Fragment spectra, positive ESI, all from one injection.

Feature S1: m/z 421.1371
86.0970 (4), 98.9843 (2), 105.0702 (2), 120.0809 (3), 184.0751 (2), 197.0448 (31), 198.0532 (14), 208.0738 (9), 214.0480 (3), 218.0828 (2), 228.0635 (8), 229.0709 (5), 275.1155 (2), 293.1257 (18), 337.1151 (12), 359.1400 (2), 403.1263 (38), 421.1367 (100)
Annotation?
Best ion formula, uncertain: C21H22N2NaO6+. Observed at 9.2 min.
Peak assignments: m/z 421.1367 C21H22N2NaO6+ (precursor) | m/z 403.1263 C21H20N2NaO5+ loss of H2O | m/z 293.1257 C15H19NO5+• | m/z 275.1155 C16H16N2NaO+ | m/z 229.0709 C10H13O6+ | m/z 228.0635 C11H11NNaO3+ | m/z 214.0480 C10H9NNaO3+ | m/z 208.0738 C12H11NNaO+ | m/z 198.0532 C10H9NNaO2+ | m/z 197.0448 C9H9O5+ | m/z 120.0809 C8H10N+ | m/z 105.0702 C8H9+ | m/z 86.0970 C5H12N+

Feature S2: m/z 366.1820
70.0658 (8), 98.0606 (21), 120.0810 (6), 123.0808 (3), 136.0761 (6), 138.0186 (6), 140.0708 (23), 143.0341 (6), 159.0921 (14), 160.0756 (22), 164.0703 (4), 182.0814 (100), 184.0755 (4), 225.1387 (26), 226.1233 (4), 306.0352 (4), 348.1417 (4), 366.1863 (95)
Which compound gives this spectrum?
Fragments with one fitting formula: 159.0921 C10H11N2+, 140.0708 C7H10NO2+, 138.0186 C6H4NO3+, 136.0761 C8H10NO+, 120.0810 C8H10N+, 98.0606 C5H8NO+, 70.0658 C4H8N+. Observed at 9.2 min.

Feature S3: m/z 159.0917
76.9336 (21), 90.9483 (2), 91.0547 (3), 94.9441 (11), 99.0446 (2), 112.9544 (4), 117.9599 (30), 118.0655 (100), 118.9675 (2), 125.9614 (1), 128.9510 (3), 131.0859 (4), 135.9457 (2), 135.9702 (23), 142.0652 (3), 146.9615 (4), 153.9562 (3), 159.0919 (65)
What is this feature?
Best ion formula, uncertain: C10H11N2+. Observed at 9.2 min.
Peak assignments: m/z 159.0919 C10H11N2+ (precursor) | m/z 118.0655 C8H8N+ loss of C2H3N

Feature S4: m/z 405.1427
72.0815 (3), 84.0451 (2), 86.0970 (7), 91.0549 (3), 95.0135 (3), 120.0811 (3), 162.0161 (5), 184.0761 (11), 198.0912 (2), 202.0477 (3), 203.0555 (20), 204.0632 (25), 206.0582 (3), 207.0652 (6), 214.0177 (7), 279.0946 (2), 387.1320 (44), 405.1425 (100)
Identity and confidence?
Fragments with one fitting formula: 120.0811 C8H10N+, 95.0135 C5H3O2+, 91.0549 C7H7+, 86.0970 C5H12N+, 84.0451 C4H6NO+, 72.0815 C4H10N+. Observed at 9.2 min.

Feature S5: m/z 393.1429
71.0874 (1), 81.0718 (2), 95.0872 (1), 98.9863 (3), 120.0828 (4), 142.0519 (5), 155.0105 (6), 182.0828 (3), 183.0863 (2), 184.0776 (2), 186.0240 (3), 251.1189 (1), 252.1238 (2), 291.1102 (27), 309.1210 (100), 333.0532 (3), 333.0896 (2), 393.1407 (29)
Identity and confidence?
Best ion formula, uncertain: C20H22N2NaO5+. Observed at 9.3 min.
Candidates for C20H22N2O5 [M+Na]+, with the chance of each: Speradine D, CC(=O)CC(=O)N1C(=O)C2C(Cc3cccc4c3C2(O)C(=O)N4C)C1(C)C, p=0.46 | other, p=0.54
Peak assignments: m/z 393.1407 C20H22N2NaO5+ (precursor) | m/z 309.1210 C16H18N2NaO3+ loss of C4H4O2 | m/z 291.1102 C16H16N2NaO2+

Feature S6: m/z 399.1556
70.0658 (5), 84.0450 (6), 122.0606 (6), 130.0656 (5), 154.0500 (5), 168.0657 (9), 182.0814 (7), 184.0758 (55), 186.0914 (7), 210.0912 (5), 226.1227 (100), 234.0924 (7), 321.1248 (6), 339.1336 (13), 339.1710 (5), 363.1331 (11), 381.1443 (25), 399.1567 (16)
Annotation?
Ranked ion formulas (unconfirmed): C21H23N2O6+ (score 0.64, explains 86%). If right, neutral C21H22N2O6, [M+H]+. Assuming C21H23N2O6+: fragments: 381.1443 C21H21N2O5+, 321.1248 C19H17N2O3+, 234.0924 C16H12NO+, 226.1227 C15H16NO+, 210.0912 C14H12NO+, 186.0914 C12H12NO+, 184.0758 C12H10NO+, 182.0814 C9H12NO3+, 168.0657 C8H10NO3+, 154.0500 C7H8NO3+, 130.0656 C9H8N+, 122.0606 C7H8NO+, 84.0450 C4H6NO+, 70.0658 C4H8N+. Observed at 9.3 min.

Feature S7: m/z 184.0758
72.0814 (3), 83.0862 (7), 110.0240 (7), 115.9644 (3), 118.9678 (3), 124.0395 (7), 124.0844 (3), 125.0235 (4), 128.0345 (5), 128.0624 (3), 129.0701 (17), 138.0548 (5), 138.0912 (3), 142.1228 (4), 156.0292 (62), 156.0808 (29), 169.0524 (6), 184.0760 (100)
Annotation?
Best ion formula, uncertain: C12H10NO+. Possibly formed in the source. Observed at 9.3 min.

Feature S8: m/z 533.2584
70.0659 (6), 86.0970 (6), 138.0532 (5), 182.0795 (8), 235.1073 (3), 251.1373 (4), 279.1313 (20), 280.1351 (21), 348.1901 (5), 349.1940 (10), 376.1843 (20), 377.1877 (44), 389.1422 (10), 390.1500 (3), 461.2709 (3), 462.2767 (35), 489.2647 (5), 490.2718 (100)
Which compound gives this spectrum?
Fragments with one fitting formula: 86.0970 C5H12N+, 70.0659 C4H8N+. Observed at 9.3 min.

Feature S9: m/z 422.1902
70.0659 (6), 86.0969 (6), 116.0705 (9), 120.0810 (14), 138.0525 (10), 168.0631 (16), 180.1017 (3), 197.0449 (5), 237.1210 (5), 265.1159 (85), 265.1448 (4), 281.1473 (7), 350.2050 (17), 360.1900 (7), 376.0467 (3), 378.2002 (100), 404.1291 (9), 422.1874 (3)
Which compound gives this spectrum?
Fragments with one fitting formula: 120.0810 C8H10N+, 116.0705 C5H10NO2+, 86.0969 C5H12N+, 70.0659 C4H8N+. Observed at 9.3 min.

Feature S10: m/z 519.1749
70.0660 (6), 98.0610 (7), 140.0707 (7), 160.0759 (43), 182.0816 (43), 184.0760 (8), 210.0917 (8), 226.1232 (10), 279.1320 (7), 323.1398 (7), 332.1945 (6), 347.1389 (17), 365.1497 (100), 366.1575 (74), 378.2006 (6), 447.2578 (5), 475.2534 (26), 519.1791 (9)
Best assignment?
Best ion formula, uncertain: C28H27N2O8+. Observed at 9.4 min.
Peak assignments: m/z 519.1791 C28H27N2O8+ (precursor) | m/z 366.1575 C21H22N2O4+• | m/z 365.1497 C21H21N2O4+ | m/z 347.1389 C21H19N2O3+ | m/z 323.1398 C19H19N2O3+ | m/z 226.1232 C15H16NO+ | m/z 210.0917 C14H12NO+ | m/z 184.0760 C12H10NO+ | m/z 182.0816 C9H12NO3+ | m/z 160.0759 C10H10NO+ | m/z 140.0707 C7H10NO2+ | m/z 98.0610 C5H8NO+ | m/z 70.0660 C4H8N+

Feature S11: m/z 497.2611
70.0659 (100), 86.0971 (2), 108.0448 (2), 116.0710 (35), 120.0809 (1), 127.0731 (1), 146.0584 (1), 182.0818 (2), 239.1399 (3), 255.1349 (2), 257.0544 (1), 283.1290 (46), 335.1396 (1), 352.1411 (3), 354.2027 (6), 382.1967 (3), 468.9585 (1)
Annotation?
Fragments with one fitting formula: 116.0710 C5H10NO2+, 70.0659 C4H8N+. Observed at 9.4 min.

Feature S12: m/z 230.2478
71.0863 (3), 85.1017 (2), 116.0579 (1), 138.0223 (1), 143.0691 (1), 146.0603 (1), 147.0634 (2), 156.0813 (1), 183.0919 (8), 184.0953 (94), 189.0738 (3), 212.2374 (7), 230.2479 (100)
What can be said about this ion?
Best ion formula, uncertain: C14H32NO+. Observed at 9.4 min.

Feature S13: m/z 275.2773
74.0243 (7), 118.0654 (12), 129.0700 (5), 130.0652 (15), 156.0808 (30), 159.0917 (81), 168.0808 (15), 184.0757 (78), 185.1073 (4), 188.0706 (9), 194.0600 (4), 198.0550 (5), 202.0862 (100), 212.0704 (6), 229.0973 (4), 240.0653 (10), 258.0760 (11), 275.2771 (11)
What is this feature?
Fragments with one fitting formula: 74.0243 C2H4NO2+. Observed at 9.5 min.

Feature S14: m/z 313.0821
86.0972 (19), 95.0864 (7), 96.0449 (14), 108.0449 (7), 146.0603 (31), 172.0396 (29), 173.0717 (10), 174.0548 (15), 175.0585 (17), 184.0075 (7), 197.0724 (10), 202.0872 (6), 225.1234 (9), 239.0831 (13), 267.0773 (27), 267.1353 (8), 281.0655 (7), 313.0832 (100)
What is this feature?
Ion C16H13N2O5+, likely [M+H]+ of C16H12N2O5; structure open. Observed at 9.5 min.
Peak assignments: m/z 313.0832 C16H13N2O5+ (precursor) | m/z 267.0773 C15H11N2O3+ loss of CH2O2 | m/z 239.0831 C14H11N2O2+ loss of C2H2O3 | m/z 197.0724 C12H9N2O+ | m/z 174.0548 C10H8NO2+ | m/z 173.0717 C10H9N2O+ | m/z 172.0396 C10H6NO2+ | m/z 146.0603 C9H8NO+ | m/z 108.0449 C6H6NO+ | m/z 96.0449 C5H6NO+

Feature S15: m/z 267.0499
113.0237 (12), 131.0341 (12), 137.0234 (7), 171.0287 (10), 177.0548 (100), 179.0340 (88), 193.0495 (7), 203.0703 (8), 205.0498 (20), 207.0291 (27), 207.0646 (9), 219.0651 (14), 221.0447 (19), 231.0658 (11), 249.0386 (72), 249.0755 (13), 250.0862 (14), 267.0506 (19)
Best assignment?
Ion C12H11O7+, likely [M+H]+ of C12H10O7; structure open. Observed at 9.5 min.
Peak assignments: m/z 267.0506 C12H11O7+ (precursor) | m/z 221.0447 C11H9O5+ loss of CH2O2 | m/z 207.0291 C10H7O5+ loss of C2H4O2 | m/z 205.0498 C11H9O4+ loss of CH2O3 | m/z 193.0495 C10H9O4+ loss of C2H2O3 | m/z 179.0340 C9H7O4+ loss of C3H4O3 | m/z 177.0548 C10H9O3+ loss of C2H2O4 | m/z 171.0287 C7H7O5+ loss of C5H4O2 | m/z 137.0234 C7H5O3+ | m/z 131.0341 C5H7O4+ | m/z 113.0237 C5H5O3+

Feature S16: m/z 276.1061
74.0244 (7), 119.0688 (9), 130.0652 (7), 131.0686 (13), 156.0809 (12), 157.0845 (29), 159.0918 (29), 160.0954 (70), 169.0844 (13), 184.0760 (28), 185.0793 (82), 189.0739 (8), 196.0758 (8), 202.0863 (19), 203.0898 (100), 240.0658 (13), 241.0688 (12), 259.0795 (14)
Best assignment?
Losses from the precursor: NH3 to 259.0795, H2O + NH3 to 241.0688. Fragments with one fitting formula: 156.0809 C11H10N+, 130.0652 C9H8N+, 74.0244 C2H4NO2+. Observed at 9.5 min.

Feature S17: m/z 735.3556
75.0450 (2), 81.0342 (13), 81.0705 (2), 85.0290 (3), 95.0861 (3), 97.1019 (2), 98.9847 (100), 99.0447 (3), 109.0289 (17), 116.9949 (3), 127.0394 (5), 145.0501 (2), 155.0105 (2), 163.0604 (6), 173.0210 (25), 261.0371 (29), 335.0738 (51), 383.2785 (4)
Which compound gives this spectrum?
Best ion formula, uncertain: C31H60O17P+. Class: Glycerophospholipids. Observed at 9.6 min.
Peak assignments: m/z 335.0738 C9H20O11P+ | m/z 261.0371 C6H14O9P+ | m/z 173.0210 C3H10O6P+ | m/z 163.0604 C6H11O5+ | m/z 127.0394 C6H7O3+ | m/z 109.0289 C6H5O2+ | m/z 98.9847 H4O4P+ | m/z 81.0342 C5H5O+

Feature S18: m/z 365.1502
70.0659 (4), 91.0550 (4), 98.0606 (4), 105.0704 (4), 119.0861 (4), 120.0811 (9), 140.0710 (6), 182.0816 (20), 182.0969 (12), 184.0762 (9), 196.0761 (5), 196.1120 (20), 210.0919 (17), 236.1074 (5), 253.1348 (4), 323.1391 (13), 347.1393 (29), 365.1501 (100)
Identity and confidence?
Ranked ion formulas (unconfirmed): C19H23F2N2OS+ (score 0.63, explains 89%); C21H21N2O4+ (score 0.37, explains 93%). If right, neutral C19H22F2N2OS, [M+H]+. Assuming C19H23F2N2OS+: fragment formulas: 347.1393 C19H21F2N2S+, 323.1391 C17H21F2N2S+, 253.1348 C16H17N2O+, 236.1074 C16H14NO+, 210.0919 C14H12NO+, 196.1120 C14H14N+, 196.0761 C13H10NO+, 184.0762 C12H10NO+, 182.0969 C13H12N+, 182.0816 C7H14F2NS+, 120.0811 C8H10N+, 98.0606 C5H8NO+, 70.0659 C4H8N+. Observed at 9.7 min.

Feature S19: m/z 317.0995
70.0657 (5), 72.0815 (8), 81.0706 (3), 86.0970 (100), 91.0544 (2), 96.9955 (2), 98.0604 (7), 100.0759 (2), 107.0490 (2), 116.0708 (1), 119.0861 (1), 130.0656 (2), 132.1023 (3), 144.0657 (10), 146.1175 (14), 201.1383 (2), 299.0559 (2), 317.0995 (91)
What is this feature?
Fragments with one fitting formula: 144.0657 C6H10NO3+, 98.0604 C5H8NO+, 86.0970 C5H12N+, 72.0815 C4H10N+, 70.0657 C4H8N+. Observed at 9.7 min.

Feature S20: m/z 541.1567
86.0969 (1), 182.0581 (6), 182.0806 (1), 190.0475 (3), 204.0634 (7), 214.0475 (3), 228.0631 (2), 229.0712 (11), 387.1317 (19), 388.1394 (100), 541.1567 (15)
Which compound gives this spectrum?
Ranked ion formulas (unconfirmed): C25H25N4O10+ (score 0.10, explains 100%). Observed at 9.8 min.

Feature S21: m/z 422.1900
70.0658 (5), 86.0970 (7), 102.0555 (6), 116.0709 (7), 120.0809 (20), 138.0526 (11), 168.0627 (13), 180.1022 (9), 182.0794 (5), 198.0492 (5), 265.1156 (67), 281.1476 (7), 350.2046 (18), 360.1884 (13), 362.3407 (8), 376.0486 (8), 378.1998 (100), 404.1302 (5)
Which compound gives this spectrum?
Fragments with one fitting formula: 120.0809 C8H10N+, 116.0709 C5H10NO2+, 102.0555 C4H8NO2+, 86.0970 C5H12N+. Observed at 10.1 min.

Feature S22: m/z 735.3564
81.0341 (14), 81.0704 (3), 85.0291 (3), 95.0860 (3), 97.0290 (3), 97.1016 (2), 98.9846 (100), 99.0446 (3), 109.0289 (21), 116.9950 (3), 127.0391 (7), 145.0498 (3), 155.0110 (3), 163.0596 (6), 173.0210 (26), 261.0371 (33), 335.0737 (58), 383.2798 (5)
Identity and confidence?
Best ion formula, uncertain: C31H60O17P+. Observed at 10.1 min.
Peak assignments: m/z 383.2798 C22H39O5+ | m/z 335.0737 C9H20O11P+ | m/z 261.0371 C6H14O9P+ | m/z 173.0210 C3H10O6P+ | m/z 163.0596 C6H11O5+ | m/z 127.0391 C6H7O3+ | m/z 109.0289 C6H5O2+ | m/z 98.9846 H4O4P+ | m/z 81.0341 C5H5O+

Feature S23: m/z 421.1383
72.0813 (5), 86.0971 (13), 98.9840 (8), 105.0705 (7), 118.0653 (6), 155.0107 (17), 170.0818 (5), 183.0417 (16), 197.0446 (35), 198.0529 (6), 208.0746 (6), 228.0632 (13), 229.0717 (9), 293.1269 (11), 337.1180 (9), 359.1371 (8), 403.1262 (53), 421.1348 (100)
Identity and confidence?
Fragments with one fitting formula: 170.0818 C8H12NO3+, 118.0653 C8H8N+, 105.0705 C8H9+, 86.0971 C5H12N+, 72.0813 C4H10N+. Ranked ion formulas (unconfirmed): C21H22N2NaO6+ (score 0.16, explains 97%); C16H26N2O9P+ (score 0.08, explains 93%). Observed at 10.1 min.

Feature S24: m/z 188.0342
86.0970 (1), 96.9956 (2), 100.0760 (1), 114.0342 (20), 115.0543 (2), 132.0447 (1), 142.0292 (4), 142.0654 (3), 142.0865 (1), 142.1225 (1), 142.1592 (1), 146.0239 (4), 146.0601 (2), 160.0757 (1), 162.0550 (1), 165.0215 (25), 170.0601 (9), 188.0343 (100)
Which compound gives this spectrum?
Losses from the precursor: C2H2O to 146.0239, CH2O2 to 142.0292, C2H2O3 to 114.0342. Observed at 10.2 min.

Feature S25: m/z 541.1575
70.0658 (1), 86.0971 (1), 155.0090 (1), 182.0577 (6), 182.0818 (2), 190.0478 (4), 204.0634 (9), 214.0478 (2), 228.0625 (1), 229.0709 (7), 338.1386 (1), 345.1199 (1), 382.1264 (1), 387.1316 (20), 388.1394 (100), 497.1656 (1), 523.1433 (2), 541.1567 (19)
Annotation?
Ranked ion formulas (unconfirmed): C28H26N2NaO8+ (score 0.19, explains 91%). Observed at 10.2 min.

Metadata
Acquired on: Q Exactive
Run type: blank
Dataset: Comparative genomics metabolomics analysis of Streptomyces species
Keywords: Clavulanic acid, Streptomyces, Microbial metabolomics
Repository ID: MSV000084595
